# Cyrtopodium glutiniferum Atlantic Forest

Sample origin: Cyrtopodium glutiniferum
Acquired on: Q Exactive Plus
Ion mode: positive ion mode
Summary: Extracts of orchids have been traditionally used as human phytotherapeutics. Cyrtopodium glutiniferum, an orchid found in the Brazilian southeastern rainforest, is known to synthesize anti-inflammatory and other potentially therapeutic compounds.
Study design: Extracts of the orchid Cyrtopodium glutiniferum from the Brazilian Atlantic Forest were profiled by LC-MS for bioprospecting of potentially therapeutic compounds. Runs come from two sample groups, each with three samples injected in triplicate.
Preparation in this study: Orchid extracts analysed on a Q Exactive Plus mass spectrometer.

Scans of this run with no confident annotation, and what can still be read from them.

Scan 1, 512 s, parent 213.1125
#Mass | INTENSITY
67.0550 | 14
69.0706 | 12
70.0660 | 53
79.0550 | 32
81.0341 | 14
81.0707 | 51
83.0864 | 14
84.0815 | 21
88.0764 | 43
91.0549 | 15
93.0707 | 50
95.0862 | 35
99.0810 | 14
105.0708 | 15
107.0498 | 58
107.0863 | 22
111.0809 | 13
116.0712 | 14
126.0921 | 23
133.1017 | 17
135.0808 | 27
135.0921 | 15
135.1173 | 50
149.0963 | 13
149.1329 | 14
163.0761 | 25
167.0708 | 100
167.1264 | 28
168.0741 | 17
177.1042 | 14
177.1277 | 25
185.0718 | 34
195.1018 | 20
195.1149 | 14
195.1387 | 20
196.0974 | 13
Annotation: Mass differences fit H2O to 195.1018, C2H6O to 167.0708, C5H8O4 to 81.0707, C6H10O4 to 67.0550. By mass alone: 135.1173 C10H15+, 135.0921 C8H11N2+, 135.0808 C9H11O+, 133.1017 C10H13+, 111.0809 C7H11O+, 107.0863 C8H11+, 107.0498 C7H7O+, 105.0708 C8H9+, 99.0810 C6H11O+, 95.0862 C7H11+, 93.0707 C7H9+, 91.0549 C7H7+, 88.0764 C4H10NO+, 84.0815 C5H10N+, 83.0864 C6H11+, 81.0707 C6H9+, 81.0341 C5H5O+, 79.0550 C6H7+, 70.0660 C4H8N+, 69.0706 C5H9+, 67.0550 C5H7+. Commonly read as 84.0815 (lysine or pipecolate immonium), 70.0660 (proline immonium), though other structures fit. Formula: undetermined. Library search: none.

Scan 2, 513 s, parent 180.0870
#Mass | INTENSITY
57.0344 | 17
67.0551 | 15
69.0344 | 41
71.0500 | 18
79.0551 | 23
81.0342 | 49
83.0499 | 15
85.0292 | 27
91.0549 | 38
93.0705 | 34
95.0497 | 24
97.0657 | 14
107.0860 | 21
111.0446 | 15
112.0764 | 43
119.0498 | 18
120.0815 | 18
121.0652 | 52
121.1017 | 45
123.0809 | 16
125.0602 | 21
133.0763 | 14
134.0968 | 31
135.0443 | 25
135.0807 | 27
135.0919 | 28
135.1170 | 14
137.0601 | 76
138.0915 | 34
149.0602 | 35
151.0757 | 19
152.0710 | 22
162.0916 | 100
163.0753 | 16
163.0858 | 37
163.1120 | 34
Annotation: Best ion formula, uncertain: C6H14NO5+. Another ion of the same compound would help confirm this. Some main peaks are unassigned, so the spectrum may be mixed.

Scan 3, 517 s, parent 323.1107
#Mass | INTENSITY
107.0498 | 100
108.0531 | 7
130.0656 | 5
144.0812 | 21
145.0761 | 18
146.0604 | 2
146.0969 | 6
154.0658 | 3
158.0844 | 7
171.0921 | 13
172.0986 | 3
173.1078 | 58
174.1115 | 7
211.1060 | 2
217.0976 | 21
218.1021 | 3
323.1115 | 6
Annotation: Best ion formula, uncertain: C14H20NaO7+. Another ion of the same compound would help confirm this.

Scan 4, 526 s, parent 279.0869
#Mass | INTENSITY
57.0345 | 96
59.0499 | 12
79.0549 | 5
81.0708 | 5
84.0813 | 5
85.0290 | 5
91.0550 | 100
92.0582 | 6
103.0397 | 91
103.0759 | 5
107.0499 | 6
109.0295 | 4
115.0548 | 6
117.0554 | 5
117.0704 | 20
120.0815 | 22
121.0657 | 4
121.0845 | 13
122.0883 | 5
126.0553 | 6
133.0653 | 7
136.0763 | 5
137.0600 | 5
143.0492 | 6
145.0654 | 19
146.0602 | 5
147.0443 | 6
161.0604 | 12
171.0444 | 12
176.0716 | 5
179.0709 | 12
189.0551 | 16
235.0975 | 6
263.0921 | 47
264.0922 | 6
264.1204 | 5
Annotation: By mass alone: 136.0763 C8H10NO+, 126.0553 C6H8NO2+, 120.0815 C8H10N+, 117.0704 C9H9+, 115.0548 C9H7+, 107.0499 C7H7O+, 103.0397 C4H7O3+, 91.0550 C7H7+, 84.0813 C5H10N+, 79.0549 C6H7+, 59.0499 C3H7O+. Commonly read as 120.0815 (phenylalanine immonium), 91.0550 (benzyl or tropylium), though other structures fit. Formula: undetermined. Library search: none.

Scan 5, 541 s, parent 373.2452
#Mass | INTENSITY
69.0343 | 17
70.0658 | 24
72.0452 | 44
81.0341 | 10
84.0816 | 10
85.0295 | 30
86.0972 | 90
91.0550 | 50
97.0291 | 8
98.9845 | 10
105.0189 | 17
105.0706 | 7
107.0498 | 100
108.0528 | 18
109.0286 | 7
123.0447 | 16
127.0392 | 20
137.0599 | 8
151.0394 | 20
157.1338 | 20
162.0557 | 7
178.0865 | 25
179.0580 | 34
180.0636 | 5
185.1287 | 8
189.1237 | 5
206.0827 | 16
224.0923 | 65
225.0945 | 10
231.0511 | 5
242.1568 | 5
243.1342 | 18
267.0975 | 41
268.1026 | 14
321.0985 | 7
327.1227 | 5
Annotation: Best ion formula, uncertain: C17H33N4O5+. A better scan would help confirm this.
Peak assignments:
189.1237 C8H17N2O3+ (C9H16N2O2 lost)
185.1287 C9H17N2O2+ (C8H16N2O3 lost)
179.0580 C7H7N4O2+ (C10H26O3 lost)
178.0865 C10H12NO2+ (C7H21N3O3 lost)
162.0557 C9H8NO2+
157.1338 C8H17N2O+
151.0394 C8H7O3+
137.0599 C8H9O2+
127.0392 C6H7O3+
123.0447 C7H7O2+
109.0286 C6H5O2+
107.0498 C7H7O+
105.0706 C8H9+
105.0189 C3H5O4+
97.0291 C5H5O2+
91.0550 C7H7+
86.0972 C5H12N+
85.0295 C4H5O2+
84.0816 C5H10N+
81.0341 C5H5O+
72.0452 C3H6NO+
70.0658 C4H8N+
69.0343 C4H5O+

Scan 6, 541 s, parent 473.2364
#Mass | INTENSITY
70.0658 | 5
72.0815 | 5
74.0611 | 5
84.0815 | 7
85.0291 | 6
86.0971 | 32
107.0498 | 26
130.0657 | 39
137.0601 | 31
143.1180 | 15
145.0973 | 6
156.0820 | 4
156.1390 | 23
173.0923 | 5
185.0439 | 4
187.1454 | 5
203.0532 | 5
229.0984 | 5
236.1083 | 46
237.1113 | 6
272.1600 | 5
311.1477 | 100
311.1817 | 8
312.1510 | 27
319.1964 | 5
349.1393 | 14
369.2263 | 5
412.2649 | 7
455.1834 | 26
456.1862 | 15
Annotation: By mass alone: 156.1390 C9H18NO+, 130.0657 C9H8N+, 107.0498 C7H7O+, 86.0971 C5H12N+, 85.0291 C4H5O2+, 84.0815 C5H10N+, 70.0658 C4H8N+. Commonly read as 130.0657 (indole methylene), 86.0971 (leucine or isoleucine immonium), though other structures fit. Formula: undetermined. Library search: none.

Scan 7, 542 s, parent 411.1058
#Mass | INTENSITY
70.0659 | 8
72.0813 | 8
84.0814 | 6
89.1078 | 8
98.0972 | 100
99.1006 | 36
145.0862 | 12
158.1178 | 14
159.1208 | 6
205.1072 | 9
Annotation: Best ion formula, uncertain: C17H24KO9+. Another ion of the same compound would help confirm this.

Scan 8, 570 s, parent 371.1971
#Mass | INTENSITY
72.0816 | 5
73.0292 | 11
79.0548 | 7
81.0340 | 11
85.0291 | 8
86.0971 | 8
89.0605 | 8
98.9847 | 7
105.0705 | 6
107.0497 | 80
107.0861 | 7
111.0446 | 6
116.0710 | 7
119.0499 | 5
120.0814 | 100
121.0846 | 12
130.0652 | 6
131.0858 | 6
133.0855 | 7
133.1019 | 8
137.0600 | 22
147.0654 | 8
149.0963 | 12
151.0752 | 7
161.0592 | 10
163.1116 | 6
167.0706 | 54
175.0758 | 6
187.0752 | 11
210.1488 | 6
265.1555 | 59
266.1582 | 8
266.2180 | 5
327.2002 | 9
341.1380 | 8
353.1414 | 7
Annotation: Best ion formula, uncertain: C21H27N2O4+.
Peak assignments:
265.1555 C14H21N2O3+ (C7H6O lost)
175.0758 C11H11O2+ (C10H16N2O2 lost)
167.0706 C9H11O3+
151.0752 C9H11O2+
149.0963 C10H13O+
147.0654 C6H11O4+
137.0600 C8H9O2+
133.1019 C10H13+
131.0858 C10H11+
130.0652 C9H8N+
120.0814 C8H10N+
119.0499 C8H7O+
116.0710 C5H10NO2+
111.0446 C6H7O2+
107.0861 C8H11+
107.0497 C7H7O+
105.0705 C8H9+
86.0971 C5H12N+
85.0291 C4H5O2+
81.0340 C5H5O+
79.0548 C6H7+
73.0292 C3H5O2+
72.0816 C4H10N+
